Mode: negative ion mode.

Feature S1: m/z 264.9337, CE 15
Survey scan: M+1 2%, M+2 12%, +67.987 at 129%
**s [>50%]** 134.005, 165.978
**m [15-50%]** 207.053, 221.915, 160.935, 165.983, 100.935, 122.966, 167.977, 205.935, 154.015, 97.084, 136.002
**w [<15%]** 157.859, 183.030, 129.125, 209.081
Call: Likely inorganic or metal-containing ion. This scan alone may not settle the call. Retention time: 11.7 min.

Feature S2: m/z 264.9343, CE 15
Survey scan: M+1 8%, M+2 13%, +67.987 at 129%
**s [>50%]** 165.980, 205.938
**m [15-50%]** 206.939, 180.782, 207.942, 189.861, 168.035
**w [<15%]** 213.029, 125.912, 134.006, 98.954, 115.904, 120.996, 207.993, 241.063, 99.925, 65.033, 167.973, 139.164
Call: Likely inorganic or metal-containing ion. This scan alone may not settle the call. Retention time: 11.9 min.

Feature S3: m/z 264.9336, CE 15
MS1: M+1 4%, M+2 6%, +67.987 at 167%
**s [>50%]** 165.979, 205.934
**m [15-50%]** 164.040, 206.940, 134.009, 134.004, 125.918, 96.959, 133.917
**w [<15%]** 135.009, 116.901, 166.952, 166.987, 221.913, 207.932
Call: Likely inorganic or metal-containing ion. This scan alone may not settle the call. Retention time: 12.0 min.

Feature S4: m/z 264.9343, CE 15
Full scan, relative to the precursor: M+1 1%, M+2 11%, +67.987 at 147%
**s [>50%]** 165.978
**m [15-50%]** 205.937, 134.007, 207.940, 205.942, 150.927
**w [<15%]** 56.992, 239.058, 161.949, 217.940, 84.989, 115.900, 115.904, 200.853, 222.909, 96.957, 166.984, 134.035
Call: Likely inorganic or metal-containing ion. This scan alone may not settle the call. Retention time: 12.1 min.

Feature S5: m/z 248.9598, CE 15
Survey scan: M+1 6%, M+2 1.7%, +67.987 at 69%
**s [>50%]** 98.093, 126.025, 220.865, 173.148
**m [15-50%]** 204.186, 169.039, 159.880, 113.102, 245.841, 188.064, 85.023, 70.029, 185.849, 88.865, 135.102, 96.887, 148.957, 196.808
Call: No annotation. Retention time: 12.2 min.

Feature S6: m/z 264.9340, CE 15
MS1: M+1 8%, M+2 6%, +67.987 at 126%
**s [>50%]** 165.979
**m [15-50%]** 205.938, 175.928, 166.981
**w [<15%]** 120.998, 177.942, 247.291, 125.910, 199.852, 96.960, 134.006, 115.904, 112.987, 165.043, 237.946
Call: Likely inorganic or metal-containing ion. This scan alone may not settle the call. Retention time: 12.3 min.

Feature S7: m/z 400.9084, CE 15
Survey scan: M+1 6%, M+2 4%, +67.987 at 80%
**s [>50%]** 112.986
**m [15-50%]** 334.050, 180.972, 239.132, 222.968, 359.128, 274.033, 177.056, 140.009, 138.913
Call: Likely salt cluster ion: C6H6O12Na4K-. This scan alone may not settle the call. Retention time: 12.3 min.

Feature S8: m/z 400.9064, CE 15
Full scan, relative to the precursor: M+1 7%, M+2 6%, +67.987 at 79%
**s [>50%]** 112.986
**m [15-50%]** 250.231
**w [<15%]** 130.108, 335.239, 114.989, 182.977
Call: Likely inorganic or metal-containing ion. This scan alone may not settle the call. Retention time: 12.4 min.

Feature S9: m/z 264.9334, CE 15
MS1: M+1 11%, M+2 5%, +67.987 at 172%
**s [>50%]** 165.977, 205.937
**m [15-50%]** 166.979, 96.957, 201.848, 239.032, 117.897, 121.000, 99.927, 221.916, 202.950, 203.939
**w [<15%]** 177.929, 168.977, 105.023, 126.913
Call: Likely inorganic or metal-containing ion. This scan alone may not settle the call. Retention time: 12.4 min.

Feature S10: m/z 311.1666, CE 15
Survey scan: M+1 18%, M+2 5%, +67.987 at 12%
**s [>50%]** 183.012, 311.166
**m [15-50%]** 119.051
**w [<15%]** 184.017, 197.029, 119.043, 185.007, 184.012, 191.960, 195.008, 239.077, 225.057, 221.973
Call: Formula candidates: C17H27O3S- 0.38. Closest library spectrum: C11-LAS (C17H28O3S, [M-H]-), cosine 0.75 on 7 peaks; too weak to name it. Retention time: 12.5 min.

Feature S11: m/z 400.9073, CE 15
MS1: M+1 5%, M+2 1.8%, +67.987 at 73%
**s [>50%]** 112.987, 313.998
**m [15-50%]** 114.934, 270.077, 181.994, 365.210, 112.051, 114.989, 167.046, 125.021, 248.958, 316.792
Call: Likely salt cluster ion: C6H6O12Na4K-. This scan alone may not settle the call. Retention time: 12.5 min.

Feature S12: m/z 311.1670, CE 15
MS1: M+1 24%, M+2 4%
**s [>50%]** 311.167 [precursor], 183.012 [C8H7O3S-]
**m [15-50%]** 119.050 [C8H7O-]
**w [<15%]** 184.015, 185.008, 239.076, 196.903, 170.007
Call: C17H27O3S-; most likely C17H28O3S as [M-H]-. No structure assigned. This scan alone may not settle the call. Retention time: 12.6 min.
Structure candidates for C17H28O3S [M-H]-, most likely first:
- 4-undecylbenzenesulfonic acid, CCCCCCCCCCCc1ccc(S(=O)(=O)O)cc1 0.18
- 4-undecan-3-ylbenzenesulfonic acid, CCCCCCCCC(CC)c1ccc(S(=O)(=O)O)cc1 0.04
- not listed 0.78

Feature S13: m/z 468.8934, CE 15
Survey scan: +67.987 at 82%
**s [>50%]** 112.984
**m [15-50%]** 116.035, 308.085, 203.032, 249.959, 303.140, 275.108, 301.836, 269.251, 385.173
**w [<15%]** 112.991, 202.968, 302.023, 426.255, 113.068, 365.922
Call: Likely inorganic or metal-containing ion. This scan alone may not settle the call. Retention time: 12.6 min.

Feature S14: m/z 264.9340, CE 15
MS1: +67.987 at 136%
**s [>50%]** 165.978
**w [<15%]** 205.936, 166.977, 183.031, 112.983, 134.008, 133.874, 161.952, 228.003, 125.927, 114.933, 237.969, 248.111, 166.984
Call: Likely inorganic or metal-containing ion. This scan alone may not settle the call. Retention time: 12.7 min.

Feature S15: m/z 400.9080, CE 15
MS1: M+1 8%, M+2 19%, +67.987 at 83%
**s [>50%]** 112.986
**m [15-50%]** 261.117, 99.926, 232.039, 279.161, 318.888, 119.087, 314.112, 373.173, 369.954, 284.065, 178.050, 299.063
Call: Likely salt cluster ion: C6H6O12Na4K-. This scan alone may not settle the call. Retention time: 12.7 min.

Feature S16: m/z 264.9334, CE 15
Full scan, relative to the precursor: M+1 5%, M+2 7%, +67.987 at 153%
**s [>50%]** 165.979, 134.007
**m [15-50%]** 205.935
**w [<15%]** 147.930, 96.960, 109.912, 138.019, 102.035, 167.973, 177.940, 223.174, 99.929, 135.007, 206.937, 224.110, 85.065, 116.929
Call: Likely inorganic or metal-containing ion. Retention time: 12.8 min.

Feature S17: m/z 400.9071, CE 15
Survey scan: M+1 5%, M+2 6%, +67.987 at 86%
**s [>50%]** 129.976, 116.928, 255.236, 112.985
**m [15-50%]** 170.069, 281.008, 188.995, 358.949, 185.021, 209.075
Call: Likely salt cluster ion: C6O6F9NaK-. This scan alone may not settle the call. Retention time: 12.8 min.

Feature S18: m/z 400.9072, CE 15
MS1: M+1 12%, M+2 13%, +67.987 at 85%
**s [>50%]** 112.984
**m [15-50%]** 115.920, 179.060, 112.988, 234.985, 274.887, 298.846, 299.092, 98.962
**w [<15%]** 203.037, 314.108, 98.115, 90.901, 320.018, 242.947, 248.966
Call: Likely salt cluster ion: C6O6F9NaK-. This scan alone may not settle the call. Retention time: 12.9 min.

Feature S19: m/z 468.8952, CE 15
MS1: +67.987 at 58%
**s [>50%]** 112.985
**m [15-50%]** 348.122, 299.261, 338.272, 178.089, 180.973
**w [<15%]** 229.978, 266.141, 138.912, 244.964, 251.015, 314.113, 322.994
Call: Likely inorganic or metal-containing ion. This scan alone may not settle the call. Retention time: 13.0 min.

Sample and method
Instrument: Waters SYNAPT G2-S
